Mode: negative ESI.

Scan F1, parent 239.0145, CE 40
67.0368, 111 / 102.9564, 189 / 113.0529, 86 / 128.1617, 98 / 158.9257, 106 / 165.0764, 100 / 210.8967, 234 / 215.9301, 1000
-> Likely inorganic or metal-containing ion. The spectrum may be mixed. Elutes at 2.8 min.

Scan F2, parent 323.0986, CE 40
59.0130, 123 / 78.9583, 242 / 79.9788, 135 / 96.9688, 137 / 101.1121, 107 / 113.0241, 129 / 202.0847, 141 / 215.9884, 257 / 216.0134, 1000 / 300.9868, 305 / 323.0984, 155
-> Tentative composition C12H19O10-. A better scan would help confirm this. The spectrum may be mixed. Elutes at 2.5 min.

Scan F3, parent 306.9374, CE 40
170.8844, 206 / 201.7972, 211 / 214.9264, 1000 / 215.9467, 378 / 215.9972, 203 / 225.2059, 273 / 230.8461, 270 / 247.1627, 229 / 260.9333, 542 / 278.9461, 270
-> Likely inorganic or metal-containing ion. A better scan would help confirm this. The spectrum may be mixed. Elutes at 2.9 min.

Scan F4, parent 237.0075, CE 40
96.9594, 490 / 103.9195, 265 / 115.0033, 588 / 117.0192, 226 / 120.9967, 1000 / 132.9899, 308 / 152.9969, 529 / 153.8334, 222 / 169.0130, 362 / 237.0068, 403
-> C7H9O7S-; most likely C7H10O7S as [M-H]-. No structure assigned. A better scan would help confirm this. The spectrum may be mixed. Elutes at 3.0 min.
Peaks:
- 237.0068 C7H9O7S- precursor
- 169.0130 C7H5O5- (loss of H4O2S)
- 120.9967 C3H5O3S-
- 117.0192 C4H5O4-
- 115.0033 C4H3O4-
- 96.9594 HO4S-
Possible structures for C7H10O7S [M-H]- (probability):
- O=C(O)CC(SCC(O)C(=O)O)C(=O)O (in silico): 0.15
- other: 0.85

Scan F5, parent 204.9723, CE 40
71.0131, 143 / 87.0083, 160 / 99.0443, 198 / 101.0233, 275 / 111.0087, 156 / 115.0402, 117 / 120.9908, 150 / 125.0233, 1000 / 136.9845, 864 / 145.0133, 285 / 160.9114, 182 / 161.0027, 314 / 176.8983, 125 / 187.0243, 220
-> Not annotated. The spectrum may be mixed. Elutes at 2.6 min.

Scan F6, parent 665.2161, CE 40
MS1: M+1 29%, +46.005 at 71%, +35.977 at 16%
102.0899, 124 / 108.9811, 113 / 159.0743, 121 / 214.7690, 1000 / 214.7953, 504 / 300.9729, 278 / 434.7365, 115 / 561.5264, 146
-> Tentative composition C24H41O21-. A better scan would help confirm this. Some main peaks are unassigned, so the spectrum may be mixed. Elutes at 2.6 min.

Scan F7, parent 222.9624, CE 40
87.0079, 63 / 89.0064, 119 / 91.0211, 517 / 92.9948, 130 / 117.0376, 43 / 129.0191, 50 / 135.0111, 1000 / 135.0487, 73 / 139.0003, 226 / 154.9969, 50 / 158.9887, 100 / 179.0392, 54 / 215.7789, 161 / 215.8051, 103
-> Unassigned. The spectrum may be mixed. Elutes at 2.7 min.

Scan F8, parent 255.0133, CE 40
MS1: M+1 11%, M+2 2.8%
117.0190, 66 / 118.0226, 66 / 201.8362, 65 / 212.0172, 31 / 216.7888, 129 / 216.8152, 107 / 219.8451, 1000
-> Likely inorganic or metal-containing ion. Elutes at 2.5 min.

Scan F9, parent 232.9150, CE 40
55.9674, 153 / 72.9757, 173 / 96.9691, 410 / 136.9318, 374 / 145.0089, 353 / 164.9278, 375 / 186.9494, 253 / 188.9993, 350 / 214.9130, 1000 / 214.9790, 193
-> Likely inorganic or metal-containing ion. The spectrum may be mixed. Elutes at 3.0 min.

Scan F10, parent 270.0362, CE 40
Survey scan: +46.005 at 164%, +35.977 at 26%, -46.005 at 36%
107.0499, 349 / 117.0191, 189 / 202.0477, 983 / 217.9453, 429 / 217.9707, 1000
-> Not annotated. Elutes at 2.9 min.

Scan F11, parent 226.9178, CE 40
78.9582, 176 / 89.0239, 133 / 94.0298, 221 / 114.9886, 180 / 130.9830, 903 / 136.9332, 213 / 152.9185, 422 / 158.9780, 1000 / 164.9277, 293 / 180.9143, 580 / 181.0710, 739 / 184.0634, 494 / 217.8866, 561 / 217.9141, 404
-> Likely inorganic or metal-containing ion. The spectrum may be mixed. Elutes at 3.0 min.

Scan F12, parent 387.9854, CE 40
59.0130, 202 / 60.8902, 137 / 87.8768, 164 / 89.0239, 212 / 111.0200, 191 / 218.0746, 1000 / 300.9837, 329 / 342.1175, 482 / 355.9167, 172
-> Not annotated. The spectrum may be mixed. Elutes at 2.5 min.

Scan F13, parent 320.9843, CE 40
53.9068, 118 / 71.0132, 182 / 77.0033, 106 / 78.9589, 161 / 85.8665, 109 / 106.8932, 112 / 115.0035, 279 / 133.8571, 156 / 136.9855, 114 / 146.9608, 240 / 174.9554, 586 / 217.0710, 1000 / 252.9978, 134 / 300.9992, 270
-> Not annotated. The spectrum may be mixed. Elutes at 2.5 min.

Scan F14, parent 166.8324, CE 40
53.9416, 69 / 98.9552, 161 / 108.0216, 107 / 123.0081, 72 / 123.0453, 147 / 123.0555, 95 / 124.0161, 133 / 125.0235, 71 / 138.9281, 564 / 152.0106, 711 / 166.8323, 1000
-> No confident match or formula. The spectrum may be mixed. Elutes at 2.6 min.

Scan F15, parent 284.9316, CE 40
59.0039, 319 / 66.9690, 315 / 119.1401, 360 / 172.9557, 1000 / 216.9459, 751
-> Likely inorganic or metal-containing ion. The spectrum may be mixed. Elutes at 2.7 min.

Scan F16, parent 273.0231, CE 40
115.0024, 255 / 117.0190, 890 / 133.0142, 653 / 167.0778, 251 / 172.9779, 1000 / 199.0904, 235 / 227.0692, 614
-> The ion is C8H10NaO9-. This ion alone may not settle the call. The spectrum may be mixed. Elutes at 2.8 min.

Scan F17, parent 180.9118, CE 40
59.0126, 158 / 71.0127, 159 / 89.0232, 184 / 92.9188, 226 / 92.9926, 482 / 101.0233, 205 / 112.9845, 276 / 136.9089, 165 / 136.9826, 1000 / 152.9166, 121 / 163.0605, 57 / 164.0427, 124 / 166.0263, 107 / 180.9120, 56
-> Unknown. The spectrum may be mixed. Elutes at 2.9 min.

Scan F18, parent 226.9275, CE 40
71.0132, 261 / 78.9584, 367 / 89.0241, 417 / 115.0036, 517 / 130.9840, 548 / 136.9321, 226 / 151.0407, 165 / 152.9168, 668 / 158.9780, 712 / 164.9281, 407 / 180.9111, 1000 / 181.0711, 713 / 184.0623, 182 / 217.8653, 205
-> Likely inorganic or metal-containing ion. The spectrum may be mixed. Elutes at 2.5 min.

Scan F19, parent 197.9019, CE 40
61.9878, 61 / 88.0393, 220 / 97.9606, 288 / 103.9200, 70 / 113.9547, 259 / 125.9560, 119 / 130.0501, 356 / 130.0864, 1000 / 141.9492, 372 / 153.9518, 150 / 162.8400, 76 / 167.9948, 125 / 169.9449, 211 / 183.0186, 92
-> Likely inorganic or metal-containing ion. The spectrum may be mixed. Elutes at 2.9 min.

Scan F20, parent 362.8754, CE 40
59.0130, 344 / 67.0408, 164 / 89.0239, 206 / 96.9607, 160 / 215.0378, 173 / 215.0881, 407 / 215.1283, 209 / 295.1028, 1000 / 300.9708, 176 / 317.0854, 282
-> Unknown. The spectrum may be mixed. Elutes at 2.8 min.

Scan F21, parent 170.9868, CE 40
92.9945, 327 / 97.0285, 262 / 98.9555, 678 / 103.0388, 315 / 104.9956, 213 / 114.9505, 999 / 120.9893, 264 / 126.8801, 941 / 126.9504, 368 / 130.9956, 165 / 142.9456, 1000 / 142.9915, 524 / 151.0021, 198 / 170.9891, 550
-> Neutral losses: CO to 142.9915. The spectrum may be mixed. Elutes at 3.0 min.

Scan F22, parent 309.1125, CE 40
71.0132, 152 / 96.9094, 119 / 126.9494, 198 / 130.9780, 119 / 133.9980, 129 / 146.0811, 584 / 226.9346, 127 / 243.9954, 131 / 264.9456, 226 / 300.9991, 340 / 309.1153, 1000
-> Unknown. The spectrum may be mixed. Elutes at 2.6 min.

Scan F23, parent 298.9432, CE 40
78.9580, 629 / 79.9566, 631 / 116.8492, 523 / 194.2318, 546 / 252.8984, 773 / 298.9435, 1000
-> Likely inorganic or metal-containing ion. Elutes at 2.8 min.

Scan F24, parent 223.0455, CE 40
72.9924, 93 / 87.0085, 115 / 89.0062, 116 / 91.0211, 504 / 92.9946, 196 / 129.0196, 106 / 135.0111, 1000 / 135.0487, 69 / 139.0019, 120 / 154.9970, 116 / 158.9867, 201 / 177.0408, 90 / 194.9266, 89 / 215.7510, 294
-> No annotation. The spectrum may be mixed. Elutes at 2.9 min.

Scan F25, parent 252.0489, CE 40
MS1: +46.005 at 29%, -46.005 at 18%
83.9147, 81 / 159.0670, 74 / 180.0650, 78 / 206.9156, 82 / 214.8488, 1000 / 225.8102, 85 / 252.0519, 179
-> Tentative composition C9H11NNaO6-. This ion alone may not settle the call. Some main peaks are unassigned, so the spectrum may be mixed. Elutes at 2.8 min.

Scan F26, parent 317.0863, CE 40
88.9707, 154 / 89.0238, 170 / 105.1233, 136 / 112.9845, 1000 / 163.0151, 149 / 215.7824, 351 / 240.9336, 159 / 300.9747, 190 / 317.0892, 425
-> Tentative composition C11H18NaO9-. This ion alone may not settle the call. The spectrum may be mixed. Elutes at 3.0 min.
Peaks:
- 112.9845 C2H2NaO4-
- 89.0238 C3H5O3-

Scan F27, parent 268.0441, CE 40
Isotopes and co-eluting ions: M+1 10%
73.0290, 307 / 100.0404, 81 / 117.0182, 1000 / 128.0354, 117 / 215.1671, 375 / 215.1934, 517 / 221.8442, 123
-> No confident match or formula. Elutes at 2.3 min.

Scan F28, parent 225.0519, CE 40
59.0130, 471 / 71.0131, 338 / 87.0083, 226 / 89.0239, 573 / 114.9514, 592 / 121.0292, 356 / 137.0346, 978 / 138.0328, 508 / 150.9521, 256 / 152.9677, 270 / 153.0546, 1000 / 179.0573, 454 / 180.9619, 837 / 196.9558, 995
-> Tentative composition C9H9N2O5-. The spectrum may be mixed. Elutes at 2.5 min.
Peaks:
- 153.0546 C8H9O3- (loss of CN2O2)
- 137.0346 C6H5N2O2- (loss of C3H4O3)
- 121.0292 C7H5O2-
- 89.0239 C3H5O3-
- 87.0083 C3H3O3-
- 71.0131 C3H3O2-
- 59.0130 C2H3O2-

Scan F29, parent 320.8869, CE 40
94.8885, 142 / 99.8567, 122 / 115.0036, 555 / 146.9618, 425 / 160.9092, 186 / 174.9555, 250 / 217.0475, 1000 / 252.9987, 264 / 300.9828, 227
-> Likely inorganic or metal-containing ion. A better scan would help confirm this. The spectrum may be mixed. Elutes at 2.6 min.

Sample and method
Species: Triticum aestivum
Instrument: Thermo Q Exactive HF-X Orbitrap
Sample: method: negative polarity, C18; strain: Zhoumai 22; extract: 80% methanol; material: grain; cultivar: ZM22; sample source: wheat grains
Data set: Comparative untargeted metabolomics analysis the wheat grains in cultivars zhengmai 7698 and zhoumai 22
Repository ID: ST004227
